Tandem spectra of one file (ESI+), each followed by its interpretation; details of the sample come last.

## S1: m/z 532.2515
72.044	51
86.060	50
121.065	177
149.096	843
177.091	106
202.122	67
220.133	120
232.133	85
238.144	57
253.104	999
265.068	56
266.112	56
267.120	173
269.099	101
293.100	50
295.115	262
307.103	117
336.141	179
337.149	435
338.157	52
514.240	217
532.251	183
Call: Mass differences fit H2O to 514.240. Fragments with one fitting formula: 149.096 C10H13O+, 121.065 C8H9O+, 72.044 C3H6NO+. Elutes at 1.5 min. Collision energy 35.

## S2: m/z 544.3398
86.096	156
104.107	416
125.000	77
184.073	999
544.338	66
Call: Tentatively the lipid LPC 20:4 (C28H50NO7P, [M+H]+). Elutes at 1.5 min. Collision energy 35.
Annotated peaks: 544.338 = precursor | 184.073 = C5H15NO4P+ | 125.000 = C2H6O4P+ | 104.107 = C5H14NO+ | 86.096 = C5H12N+

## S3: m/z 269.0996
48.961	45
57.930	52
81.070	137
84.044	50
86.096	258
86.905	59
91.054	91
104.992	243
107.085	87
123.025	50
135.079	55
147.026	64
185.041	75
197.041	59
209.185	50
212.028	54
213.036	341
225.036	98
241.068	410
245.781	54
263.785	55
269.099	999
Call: Mass differences fit C2H4 to 241.068, C4H8 to 213.036. Fragments with one fitting formula: 107.085 C8H11+, 91.054 C7H7+, 86.096 C5H12N+, 84.044 C4H6NO+, 81.070 C6H9+. Commonly read as 91.054 (benzyl or tropylium), 86.096 (leucine or isoleucine immonium), though other structures fit. Elutes at 1.6 min. Collision energy 35.

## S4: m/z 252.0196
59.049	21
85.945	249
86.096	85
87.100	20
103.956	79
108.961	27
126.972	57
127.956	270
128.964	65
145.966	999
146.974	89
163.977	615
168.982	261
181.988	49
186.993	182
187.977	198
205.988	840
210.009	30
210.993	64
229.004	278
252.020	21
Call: Reads as inorganic or metal-containing ion. Elutes at 1.6 min. Collision energy 35.

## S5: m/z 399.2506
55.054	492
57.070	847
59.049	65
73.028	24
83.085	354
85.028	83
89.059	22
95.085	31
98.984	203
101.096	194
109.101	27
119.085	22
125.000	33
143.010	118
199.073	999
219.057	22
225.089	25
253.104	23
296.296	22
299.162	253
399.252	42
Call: Tentatively Tri(butoxyethyl)phosphate, CCCCOCCOP(=O)(OCCOCCCC)OCCOCCCC (C18H39O7P, [M+H]+). Elutes at 1.6 min. Collision energy 35.
Annotated peaks: 399.252 = precursor | 199.073 = C6H16O5P+ | 143.010 = C2H8O5P+ | 101.096 = C6H13O+ | 98.984 = H4O4P+ | 85.028 = C4H5O2+ | 83.085 = C6H11+ | 59.049 = C3H7O+ | 57.070 = C4H9+ | 55.054 = C4H7+
Ranked candidates for C18H39O7P [M+H]+: Tri(butoxyethyl)phosphate, CCCCOCCOP(=O)(OCCOCCCC)OCCOCCCC 54% | other 46%

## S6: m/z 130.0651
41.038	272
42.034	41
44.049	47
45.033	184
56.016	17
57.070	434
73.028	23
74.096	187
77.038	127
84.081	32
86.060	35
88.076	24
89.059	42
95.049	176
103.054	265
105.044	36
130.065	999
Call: Composition C9H8N+; not identified further. Elutes at 1.6 min. Collision energy 35.

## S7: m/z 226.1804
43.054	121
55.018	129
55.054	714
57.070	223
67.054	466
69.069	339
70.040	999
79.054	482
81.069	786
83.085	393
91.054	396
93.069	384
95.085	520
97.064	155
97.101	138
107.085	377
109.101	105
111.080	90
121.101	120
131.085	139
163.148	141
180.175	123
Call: Composition C13H24NO2+; not identified further. Elutes at 1.6 min. Collision energy 35.
Annotated peaks: 180.175 = C12H22N+ loss of CH2O2 | 163.148 = C12H19+ loss of CH5NO2 | 131.085 = C10H11+ loss of C3H13NO2 | 121.101 = C9H13+ | 111.080 = C7H11O+ | 109.101 = C8H13+ | 107.085 = C8H11+ | 97.101 = C7H13+ | 97.064 = C6H9O+ | 95.085 = C7H11+ | 93.069 = C7H9+ | 91.054 = C7H7+ | 83.085 = C6H11+ | 81.069 = C6H9+ | 79.054 = C6H7+ | 69.069 = C5H9+ | 67.054 = C5H7+ | 57.070 = C4H9+ | 55.054 = C4H7+ | 55.018 = C3H3O+ | 43.054 = C3H7+

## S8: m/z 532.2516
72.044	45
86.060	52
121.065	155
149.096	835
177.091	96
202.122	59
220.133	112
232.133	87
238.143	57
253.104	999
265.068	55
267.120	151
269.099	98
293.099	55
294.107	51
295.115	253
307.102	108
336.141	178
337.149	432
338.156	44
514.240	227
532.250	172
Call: Mass differences fit H2O to 514.240. Ranked ion formulas (unconfirmed): C26H39NNaO9+, score 0.85. If right, neutral C26H39NO9, [M+Na]+. Assuming C26H39NNaO9+: assigned ions: 514.240 C26H37NNaO8+, 338.156 C15H25NNaO6+, 337.149 C14H25O9+, 336.141 C15H23NNaO6+, 307.102 C12H19O9+, 295.115 C13H20NaO6+, 293.099 C13H18NaO6+, 269.099 C11H18NaO6+, 267.120 C12H20NaO5+, 265.068 C11H14NaO6+, 253.104 C11H18NaO5+, 238.143 C13H20NO3+, 232.133 C14H18NO2+, 220.133 C13H18NO2+, 202.122 C13H16NO+, 177.091 C11H13O2+, 149.096 C10H13O+, 121.065 C8H9O+, 86.060 C4H8NO+, 72.044 C3H6NO+. Elutes at 1.6 min. Collision energy 35.

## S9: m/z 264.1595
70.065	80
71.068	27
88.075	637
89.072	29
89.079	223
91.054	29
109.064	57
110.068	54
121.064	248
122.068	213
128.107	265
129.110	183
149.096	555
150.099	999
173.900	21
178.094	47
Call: Likely formula C15H21NO3 ([M+H]+, ion C15H22NO3+). Elutes at 1.6 min. Collision energy 35.
Annotated peaks: 149.096 = C10H13O+ | 128.107 = C7H14NO+ | 121.064 = C8H9O+ | 109.064 = C7H9O+ | 88.075 = C4H10NO+ | 70.065 = C4H8N+
Ranked candidates for C15H21NO3 [M+H]+: 1-(4-methoxyphenyl)-2-methyl-2-morpholin-4-ylpropan-1-one, COc1ccc(C(=O)C(C)(C)N2CCOCC2)cc1 27% | 1-(3-methoxyphenyl)-2-methyl-2-morpholin-4-ylpropan-1-one, COc1cccc(C(=O)C(C)(C)N2CCOCC2)c1 5% | 2-(4-methoxyphenyl)-2-methyl-1-morpholin-4-ylpropan-1-one, COc1ccc(C(C)(C)C(=O)N2CCOCC2)cc1 4% | other 64%

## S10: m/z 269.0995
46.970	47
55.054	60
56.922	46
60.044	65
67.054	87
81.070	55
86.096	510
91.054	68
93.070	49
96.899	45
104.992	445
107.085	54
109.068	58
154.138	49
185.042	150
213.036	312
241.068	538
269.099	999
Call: Mass differences fit C2H4 to 241.068, C4H8 to 213.036. Fragments with one fitting formula: 107.085 C8H11+, 93.070 C7H9+, 91.054 C7H7+, 86.096 C5H12N+, 81.070 C6H9+, 67.054 C5H7+, 60.044 C2H6NO+, 55.054 C4H7+. Commonly read as 86.096 (leucine or isoleucine immonium), though other structures fit. Elutes at 1.6 min. Collision energy 35.

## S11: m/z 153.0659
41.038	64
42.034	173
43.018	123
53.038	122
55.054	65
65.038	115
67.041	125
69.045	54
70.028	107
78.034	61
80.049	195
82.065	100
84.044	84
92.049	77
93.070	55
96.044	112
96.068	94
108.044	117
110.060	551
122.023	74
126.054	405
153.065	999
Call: [M+H]+ of C7H8N2O2; probably N1-Methyl-2-pyridone-5-carboxamide, Cn1cc(C(N)=O)ccc1=O or a near isomer. Class: Pyridines and derivatives. Elutes at 1.6 min. Collision energy 35.
Annotated peaks: 153.065 = precursor | 126.054 = C6H8NO2+ loss of HCN | 122.023 = C6H4NO2+ loss of CH5N | 110.060 = C6H8NO+ loss of HNCO | 108.044 = C6H6NO+ loss of CH3NO | 96.044 = C5H6NO+ loss of C2H3NO | 92.049 = C6H6N+ loss of CH3NO2 | 84.044 = C4H6NO+ loss of C3H3NO | 82.065 = C5H8N+ loss of C2HNO2 | 80.049 = C5H6N+ loss of C2H3NO2 | 78.034 = C5H4N+ loss of C2H5NO2 | 70.028 = C3H4NO+ loss of C4H5NO | 69.045 = C3H5N2+ loss of C4H4O2 | 65.038 = C5H5+ loss of C2H4N2O2 | 55.054 = C4H7+ loss of C3H2N2O2 | 53.038 = C4H5+ | 43.018 = C2H3O+ | 42.034 = C2H4N+ | 41.038 = C3H5+
Ranked candidates for C7H8N2O2 [M+H]+: N1-Methyl-2-pyridone-5-carboxamide, Cn1cc(C(N)=O)ccc1=O 33% | other 67%

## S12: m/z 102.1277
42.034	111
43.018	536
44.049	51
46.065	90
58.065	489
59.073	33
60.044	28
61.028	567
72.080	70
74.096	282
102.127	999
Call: Composition C6H16N+; not identified further. Elutes at 1.7 min. Collision energy 35.

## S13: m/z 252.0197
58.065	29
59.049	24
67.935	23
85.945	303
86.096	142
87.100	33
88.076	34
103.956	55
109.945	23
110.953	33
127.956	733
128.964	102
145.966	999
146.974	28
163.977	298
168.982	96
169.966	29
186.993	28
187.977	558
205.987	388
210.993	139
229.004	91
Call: Reads as inorganic or metal-containing ion. Elutes at 1.7 min. Collision energy 35.

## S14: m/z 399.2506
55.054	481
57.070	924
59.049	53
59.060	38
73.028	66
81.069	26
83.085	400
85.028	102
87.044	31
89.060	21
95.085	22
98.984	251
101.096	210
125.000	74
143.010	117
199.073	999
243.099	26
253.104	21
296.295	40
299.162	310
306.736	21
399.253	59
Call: Tentatively Tri(butoxyethyl)phosphate, CCCCOCCOP(=O)(OCCOCCCC)OCCOCCCC (C18H39O7P, [M+H]+). Elutes at 1.7 min. Collision energy 35.
Annotated peaks: 399.253 = precursor | 199.073 = C6H16O5P+ | 143.010 = C2H8O5P+ | 125.000 = C2H6O4P+ | 101.096 = C6H13O+ | 98.984 = H4O4P+ | 85.028 = C4H5O2+ | 83.085 = C6H11+ | 73.028 = C3H5O2+ | 59.049 = C3H7O+ | 57.070 = C4H9+ | 55.054 = C4H7+
Ranked candidates for C18H39O7P [M+H]+: Tri(butoxyethyl)phosphate, CCCCOCCOP(=O)(OCCOCCCC)OCCOCCCC 54% | other 46%

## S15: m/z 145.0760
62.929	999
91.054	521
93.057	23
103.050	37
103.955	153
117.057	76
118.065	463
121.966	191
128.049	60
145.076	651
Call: Likely formula C9H8N2 ([M+H]+, ion C9H9N2+). Elutes at 1.7 min. Collision energy 35.

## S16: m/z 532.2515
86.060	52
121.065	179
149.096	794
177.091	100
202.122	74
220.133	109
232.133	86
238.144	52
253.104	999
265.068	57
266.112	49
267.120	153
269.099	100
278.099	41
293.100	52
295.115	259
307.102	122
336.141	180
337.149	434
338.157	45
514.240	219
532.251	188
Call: Mass differences fit H2O to 514.240. Ranked ion formulas (unconfirmed): C26H39NNaO9+, score 0.87. If right, neutral C26H39NO9, [M+Na]+. Assuming C26H39NNaO9+: peaks explained: 514.240 C26H37NNaO8+, 338.157 C15H25NNaO6+, 337.149 C14H25O9+, 336.141 C15H23NNaO6+, 295.115 C13H20NaO6+, 278.099 C12H17NNaO5+, 269.099 C11H18NaO6+, 267.120 C12H20NaO5+, 265.068 C11H14NaO6+, 253.104 C11H18NaO5+, 238.144 C13H20NO3+, 232.133 C14H18NO2+, 220.133 C13H18NO2+, 202.122 C13H16NO+, 177.091 C11H13O2+, 149.096 C10H13O+, 121.065 C8H9O+, 86.060 C4H8NO+. Elutes at 1.7 min. Collision energy 35.

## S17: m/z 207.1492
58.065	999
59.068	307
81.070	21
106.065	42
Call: Likely formula C12H18N2O ([M+H]+, ion C12H19N2O+). Elutes at 1.7 min. Collision energy 35.
Annotated peaks: 106.065 = C7H8N+ | 58.065 = C3H8N+
Ranked candidates for C12H18N2O [M+H]+: Norlidocaine, CCNCC(=O)Nc1c(C)cccc1C 13% | 2-(dimethylamino)-N-(2,6-dimethylphenyl)acetamide, Cc1cccc(C)c1NC(=O)CN(C)C 11% | other 76%

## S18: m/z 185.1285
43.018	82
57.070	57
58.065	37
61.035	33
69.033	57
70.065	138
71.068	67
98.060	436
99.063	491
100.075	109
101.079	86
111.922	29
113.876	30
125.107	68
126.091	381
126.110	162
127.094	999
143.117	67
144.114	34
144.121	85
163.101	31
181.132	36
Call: Composition C9H17N2O2+; not identified further. A better scan would help confirm this. Some main peaks are unassigned, so the spectrum may be mixed. Elutes at 1.7 min. Collision energy 35.

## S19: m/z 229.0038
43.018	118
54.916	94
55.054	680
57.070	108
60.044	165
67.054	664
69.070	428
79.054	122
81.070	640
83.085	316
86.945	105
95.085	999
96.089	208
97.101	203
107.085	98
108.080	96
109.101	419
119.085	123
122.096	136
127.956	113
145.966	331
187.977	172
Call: No confident match or formula. Elutes at 1.7 min. Collision energy 35.

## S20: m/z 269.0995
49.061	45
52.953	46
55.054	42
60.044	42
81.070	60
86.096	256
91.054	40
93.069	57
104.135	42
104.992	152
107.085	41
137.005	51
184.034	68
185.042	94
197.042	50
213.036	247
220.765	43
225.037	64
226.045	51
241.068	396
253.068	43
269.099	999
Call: Mass differences fit C2H4 to 241.068, C4H8 to 213.036. Fragments with one fitting formula: 107.085 C8H11+, 93.069 C7H9+, 91.054 C7H7+, 86.096 C5H12N+, 81.070 C6H9+, 60.044 C2H6NO+, 55.054 C4H7+. Commonly read as 86.096 (leucine or isoleucine immonium), though other structures fit. Elutes at 1.7 min. Collision energy 35.

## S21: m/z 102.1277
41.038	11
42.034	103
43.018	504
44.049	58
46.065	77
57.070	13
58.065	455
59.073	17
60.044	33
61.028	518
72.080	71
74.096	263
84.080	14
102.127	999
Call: Composition C6H16N+; not identified further. Elutes at 1.7 min. Collision energy 35.

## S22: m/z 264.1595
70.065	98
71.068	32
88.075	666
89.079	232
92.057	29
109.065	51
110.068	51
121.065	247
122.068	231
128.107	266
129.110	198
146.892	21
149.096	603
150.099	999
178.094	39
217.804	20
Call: Likely formula C15H21NO3 ([M+H]+, ion C15H22NO3+). Elutes at 1.7 min. Collision energy 35.
Annotated peaks: 149.096 = C10H13O+ | 128.107 = C7H14NO+ | 121.065 = C8H9O+ | 109.065 = C7H9O+ | 88.075 = C4H10NO+ | 70.065 = C4H8N+
Ranked candidates for C15H21NO3 [M+H]+: 1-(4-methoxyphenyl)-2-methyl-2-morpholin-4-ylpropan-1-one, COc1ccc(C(=O)C(C)(C)N2CCOCC2)cc1 27% | 1-(3-methoxyphenyl)-2-methyl-2-morpholin-4-ylpropan-1-one, COc1cccc(C(=O)C(C)(C)N2CCOCC2)c1 5% | 2-(4-methoxyphenyl)-2-methyl-1-morpholin-4-ylpropan-1-one, COc1ccc(C(C)(C)C(=O)N2CCOCC2)cc1 4% | other 64%

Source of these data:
Source: Homo sapiens
MS platform: Thermo Orbitrap Fusion Lumos Tribrid
Material: bone marrow serum
Clinical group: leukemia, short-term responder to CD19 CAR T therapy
Treatment: CD19 CAR T cell therapy
Method: HILIC positive
Time: day 28 after CAR T infusion
Sample metadata: outcome: Short term responders
Title: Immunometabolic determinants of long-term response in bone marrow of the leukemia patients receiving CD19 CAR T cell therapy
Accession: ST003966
